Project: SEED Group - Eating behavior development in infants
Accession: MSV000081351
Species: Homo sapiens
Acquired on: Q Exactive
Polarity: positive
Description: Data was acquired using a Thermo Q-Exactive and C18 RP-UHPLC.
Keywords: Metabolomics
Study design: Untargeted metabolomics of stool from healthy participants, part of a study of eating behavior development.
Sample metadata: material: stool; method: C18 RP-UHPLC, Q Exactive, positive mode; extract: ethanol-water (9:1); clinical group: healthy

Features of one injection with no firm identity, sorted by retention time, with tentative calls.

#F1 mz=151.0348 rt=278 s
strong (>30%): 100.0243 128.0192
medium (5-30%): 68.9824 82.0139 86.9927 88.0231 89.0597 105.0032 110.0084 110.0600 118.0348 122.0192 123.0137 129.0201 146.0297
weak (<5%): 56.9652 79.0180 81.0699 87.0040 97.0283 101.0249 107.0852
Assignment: Probably not a sample metabolite as such: magnesium adduct ion, MgC5H7N2O2+. A better scan would help confirm this.

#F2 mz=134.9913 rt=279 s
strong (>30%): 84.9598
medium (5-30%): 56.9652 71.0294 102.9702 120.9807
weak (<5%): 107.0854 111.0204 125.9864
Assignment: Reads as inorganic or metal-containing ion. A better scan would help confirm this.

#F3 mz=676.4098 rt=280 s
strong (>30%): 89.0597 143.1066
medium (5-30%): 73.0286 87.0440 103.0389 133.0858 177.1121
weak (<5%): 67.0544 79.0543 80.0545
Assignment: Likely CCCCCC(=O)OCCOCCOCCOCCOCCOCCOCCOCCOCCOCCOCCOCC(=O)O (C30H58O15, [M+NH4]+). Likely class: Carboxylic acids and derivatives.
Assigned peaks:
177.1121 = C8H17O4+
143.1066 = C8H15O2+ from *CCOC(=O)CCCCC
103.0389 = C4H7O3+ from *CCOCC(=O)O
89.0597 = C4H9O2+
87.0440 = C4H7O2+
73.0286 = C3H5O2+
Possible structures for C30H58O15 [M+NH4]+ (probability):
CCCCCC(=O)OCCOCCOCCOCCOCCOCCOCCOCCOCCOCCOCCOCC(=O)O: 0.72
other: 0.28

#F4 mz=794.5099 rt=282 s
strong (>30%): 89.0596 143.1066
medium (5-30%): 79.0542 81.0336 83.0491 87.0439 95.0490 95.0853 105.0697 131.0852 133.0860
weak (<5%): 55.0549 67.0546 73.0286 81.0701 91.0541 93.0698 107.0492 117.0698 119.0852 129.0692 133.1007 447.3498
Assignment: Ion formula probably C36H76NO17+.
Assigned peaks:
143.1066 = C8H15O2+
131.0852 = C10H11+
119.0852 = C9H11+
105.0697 = C8H9+
95.0853 = C7H11+
95.0490 = C6H7O+
91.0541 = C7H7+
89.0596 = C4H9O2+
87.0439 = C4H7O2+
83.0491 = C5H7O+
81.0701 = C6H9+
81.0336 = C5H5O+
79.0542 = C6H7+
67.0546 = C5H7+
Possible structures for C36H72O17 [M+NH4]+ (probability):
CCCCCC(=O)OCCOCCOCCOCCOCCOCCOCCOCCOCCOCCOCCOCCOCCOCCOCCO (in silico): 0.13
other: 0.87

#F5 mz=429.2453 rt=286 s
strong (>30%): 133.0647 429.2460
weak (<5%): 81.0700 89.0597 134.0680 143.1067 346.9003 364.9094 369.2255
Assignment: Fragments with one fitting formula: 143.1067 C8H15O2+. Formula: undetermined. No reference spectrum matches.

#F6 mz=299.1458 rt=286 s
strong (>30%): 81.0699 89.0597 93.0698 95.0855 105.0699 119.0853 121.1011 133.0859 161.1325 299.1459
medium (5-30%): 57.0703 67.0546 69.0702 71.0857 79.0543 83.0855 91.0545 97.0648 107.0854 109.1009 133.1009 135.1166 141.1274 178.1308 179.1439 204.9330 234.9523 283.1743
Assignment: Ion formula probably C13H24NaO6+. This ion alone may not settle the call.
Assigned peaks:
299.1459 = C13H24NaO6+ precursor
179.1439 = C12H19O+
161.1325 = C12H17+
141.1274 = C9H17O+
135.1166 = C10H15+
121.1011 = C9H13+
119.0853 = C9H11+
109.1009 = C8H13+
107.0854 = C8H11+
105.0699 = C8H9+
97.0648 = C6H9O+
95.0855 = C7H11+
93.0698 = C7H9+
91.0545 = C7H7+
89.0597 = C4H9O2+
83.0855 = C6H11+
81.0699 = C6H9+
79.0543 = C6H7+
71.0857 = C5H11+
69.0702 = C5H9+
67.0546 = C5H7+
57.0703 = C4H9+

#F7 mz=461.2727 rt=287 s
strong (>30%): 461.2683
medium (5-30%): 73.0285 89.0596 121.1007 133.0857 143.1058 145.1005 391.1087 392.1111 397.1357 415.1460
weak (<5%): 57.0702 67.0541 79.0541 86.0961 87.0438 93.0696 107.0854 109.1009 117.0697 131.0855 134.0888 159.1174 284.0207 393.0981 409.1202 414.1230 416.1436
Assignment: Fragments with one fitting formula: 159.1174 C12H15+, 145.1005 C11H13+, 131.0855 C10H11+, 121.1007 C9H13+, 109.1009 C8H13+, 93.0696 C7H9+, 89.0596 C4H9O2+, 87.0438 C4H7O2+, 86.0961 C5H12N+, 79.0541 C6H7+, 73.0285 C3H5O2+, 67.0541 C5H7+. Formula: undetermined. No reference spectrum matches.

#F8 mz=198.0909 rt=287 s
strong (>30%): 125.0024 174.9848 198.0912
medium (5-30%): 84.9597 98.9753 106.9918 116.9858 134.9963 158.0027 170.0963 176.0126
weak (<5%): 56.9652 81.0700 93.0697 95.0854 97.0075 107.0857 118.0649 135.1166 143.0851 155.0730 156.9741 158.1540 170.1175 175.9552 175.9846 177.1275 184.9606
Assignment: Probably not a sample metabolite as such: calcium adduct ion, CaC7H16N3O+.

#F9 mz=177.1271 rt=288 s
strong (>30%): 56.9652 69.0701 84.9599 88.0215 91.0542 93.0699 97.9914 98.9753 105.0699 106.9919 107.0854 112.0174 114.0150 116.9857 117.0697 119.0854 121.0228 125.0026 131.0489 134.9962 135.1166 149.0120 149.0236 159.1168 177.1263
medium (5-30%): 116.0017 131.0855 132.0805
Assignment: Composition C12H17O+; not identified further. Much of the strong signal is not assigned to this ion.

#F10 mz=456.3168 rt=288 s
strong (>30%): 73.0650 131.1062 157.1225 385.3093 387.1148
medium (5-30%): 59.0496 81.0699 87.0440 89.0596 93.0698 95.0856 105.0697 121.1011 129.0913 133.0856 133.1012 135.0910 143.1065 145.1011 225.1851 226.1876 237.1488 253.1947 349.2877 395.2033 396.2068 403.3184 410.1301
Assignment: Fragments with one fitting formula: 157.1225 C9H17O2+, 145.1011 C11H13+, 143.1065 C8H15O2+, 135.0910 C8H11N2+, 129.0913 C7H13O2+, 121.1011 C9H13+, 105.0697 C8H9+, 95.0856 C7H11+, 93.0698 C7H9+, 89.0596 C4H9O2+, 87.0440 C4H7O2+, 81.0699 C6H9+, 73.0650 C4H9O+, 59.0496 C3H7O+. Formula: undetermined. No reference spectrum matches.

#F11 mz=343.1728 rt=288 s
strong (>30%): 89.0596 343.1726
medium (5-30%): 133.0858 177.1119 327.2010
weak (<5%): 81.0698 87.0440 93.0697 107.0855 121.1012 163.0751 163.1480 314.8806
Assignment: Ion formula probably C15H28NaO7+. This ion alone may not settle the call.
Assigned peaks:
343.1726 = C15H28NaO7+ precursor
177.1119 = C8H17O4+
163.1480 = C12H19+
121.1012 = C9H13+
107.0855 = C8H11+
93.0697 = C7H9+
89.0596 = C4H9O2+
87.0440 = C4H7O2+
81.0698 = C6H9+

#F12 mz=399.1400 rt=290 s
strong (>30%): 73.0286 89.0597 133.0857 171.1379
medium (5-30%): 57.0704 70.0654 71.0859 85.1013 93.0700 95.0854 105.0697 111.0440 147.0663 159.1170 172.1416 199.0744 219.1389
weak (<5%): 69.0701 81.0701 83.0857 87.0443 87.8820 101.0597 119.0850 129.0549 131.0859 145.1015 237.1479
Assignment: Ion formula probably C20H24NaO7+. A better scan would help confirm this.
Assigned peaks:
237.1479 = C14H21O3+
219.1389 = C14H19O2+
199.0744 = C13H11O2+
171.1379 = C10H19O2+
159.1170 = C12H15+
145.1015 = C11H13+
131.0859 = C10H11+
129.0549 = C6H9O3+
119.0850 = C9H11+
111.0440 = C6H7O2+
105.0697 = C8H9+
101.0597 = C5H9O2+
95.0854 = C7H11+
93.0700 = C7H9+
89.0597 = C4H9O2+
87.0443 = C4H7O2+
85.1013 = C6H13+
83.0857 = C6H11+
81.0701 = C6H9+
73.0286 = C3H5O2+
71.0859 = C5H11+
69.0701 = C5H9+
57.0704 = C4H9+
Possible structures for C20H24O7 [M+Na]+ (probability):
Tripdiolide, CC(C)C12OC1C1OC13C1(C)CC(O)C4=C(COC4=O)C1CC1OC13C2O: 0.12
Triptolidenol, CC(C)(O)C12OC1C1OC13C1(C)CCC4=C(COC4=O)C1CC1OC13C2O: 0.05
other: 0.83

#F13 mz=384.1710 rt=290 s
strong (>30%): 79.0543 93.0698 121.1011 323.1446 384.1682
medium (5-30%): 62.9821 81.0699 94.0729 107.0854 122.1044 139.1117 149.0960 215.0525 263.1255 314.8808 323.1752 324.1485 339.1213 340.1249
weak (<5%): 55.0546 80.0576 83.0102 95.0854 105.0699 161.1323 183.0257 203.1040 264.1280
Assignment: Ion formula probably C17H28NaO8+. What was isolated is the M+1 isotope of that ion.

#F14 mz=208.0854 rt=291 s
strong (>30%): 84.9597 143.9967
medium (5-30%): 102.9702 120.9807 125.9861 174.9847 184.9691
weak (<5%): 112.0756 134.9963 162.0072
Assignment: Probably not a sample metabolite as such: calcium adduct ion, CaC6H18NO4+.

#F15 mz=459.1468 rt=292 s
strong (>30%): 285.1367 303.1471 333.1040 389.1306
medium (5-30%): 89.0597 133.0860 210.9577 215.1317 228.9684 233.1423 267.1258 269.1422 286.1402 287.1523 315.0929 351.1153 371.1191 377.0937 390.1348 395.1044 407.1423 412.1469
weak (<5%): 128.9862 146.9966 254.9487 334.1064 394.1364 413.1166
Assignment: Fragments with one fitting formula: 89.0597 C4H9O2+. Formula: undetermined. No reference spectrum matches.

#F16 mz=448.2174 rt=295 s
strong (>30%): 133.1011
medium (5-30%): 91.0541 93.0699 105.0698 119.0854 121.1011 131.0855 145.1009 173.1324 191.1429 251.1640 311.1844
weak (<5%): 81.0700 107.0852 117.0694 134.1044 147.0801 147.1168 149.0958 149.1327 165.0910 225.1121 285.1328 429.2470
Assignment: Ion C20H34NO10+, likely [M+NH4]+ of C20H30O10; structure open.
Assigned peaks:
311.1844 = C17H27O5+
251.1640 = C15H23O3+
225.1121 = C12H17O4+
191.1429 = C13H19O+
173.1324 = C13H17+
165.0910 = C10H13O2+
149.1327 = C11H17+
147.1168 = C11H15+
145.1009 = C11H13+
131.0855 = C10H11+
121.1011 = C9H13+
119.0854 = C9H11+
107.0852 = C8H11+
105.0698 = C8H9+
93.0699 = C7H9+
91.0541 = C7H7+
Possible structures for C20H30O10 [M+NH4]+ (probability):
CC(=O)OC(C)CC(CC(CC1CC(OC(C)=O)CC(=O)O1)OC(C)=O)OC(C)=O: 0.29
CC(=O)OCC1C(COC(C)=O)C(COC(C)=O)C(COC(C)=O)C1COC(C)=O: 0.03
other: 0.68

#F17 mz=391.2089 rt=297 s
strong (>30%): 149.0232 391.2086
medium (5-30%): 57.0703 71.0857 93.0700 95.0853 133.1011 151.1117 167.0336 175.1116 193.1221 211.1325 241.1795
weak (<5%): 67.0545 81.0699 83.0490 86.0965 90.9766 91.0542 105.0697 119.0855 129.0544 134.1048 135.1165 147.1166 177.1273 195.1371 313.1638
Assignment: Ion C20H32NaO6+, likely [M+Na]+ of C20H32O6; structure open.
Assigned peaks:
391.2086 = C20H32NaO6+ precursor
313.1638 = C16H25O6+
241.1795 = C14H25O3+
211.1325 = C12H19O3+
195.1371 = C12H19O2+
193.1221 = C12H17O2+
177.1273 = C12H17O+
175.1116 = C12H15O+
167.0336 = C8H7O4+
151.1117 = C10H15O+
149.0232 = C8H5O3+
147.1166 = C11H15+
135.1165 = C10H15+
129.0544 = C6H9O3+
105.0697 = C8H9+
95.0853 = C7H11+
93.0700 = C7H9+
91.0542 = C7H7+
83.0490 = C5H7O+
81.0699 = C6H9+
71.0857 = C5H11+
57.0703 = C4H9+

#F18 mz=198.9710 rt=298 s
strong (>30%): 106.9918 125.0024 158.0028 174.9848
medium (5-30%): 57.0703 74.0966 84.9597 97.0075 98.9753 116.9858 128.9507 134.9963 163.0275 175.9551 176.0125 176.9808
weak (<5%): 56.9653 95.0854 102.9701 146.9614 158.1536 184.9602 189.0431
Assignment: Formula: undetermined. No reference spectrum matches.

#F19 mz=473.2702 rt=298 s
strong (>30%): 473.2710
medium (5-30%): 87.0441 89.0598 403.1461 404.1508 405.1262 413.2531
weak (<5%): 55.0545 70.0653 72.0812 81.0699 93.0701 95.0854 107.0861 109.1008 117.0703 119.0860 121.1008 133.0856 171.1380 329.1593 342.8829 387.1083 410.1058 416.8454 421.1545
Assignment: Fragments with one fitting formula: 171.1380 C10H19O2+, 121.1008 C9H13+, 119.0860 C9H11+, 117.0703 C9H9+, 109.1008 C8H13+, 107.0861 C8H11+, 95.0854 C7H11+, 93.0701 C7H9+, 89.0598 C4H9O2+, 87.0441 C4H7O2+, 81.0699 C6H9+, 72.0812 C4H10N+, 70.0653 C4H8N+, 55.0545 C4H7+. Formula: undetermined. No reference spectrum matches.
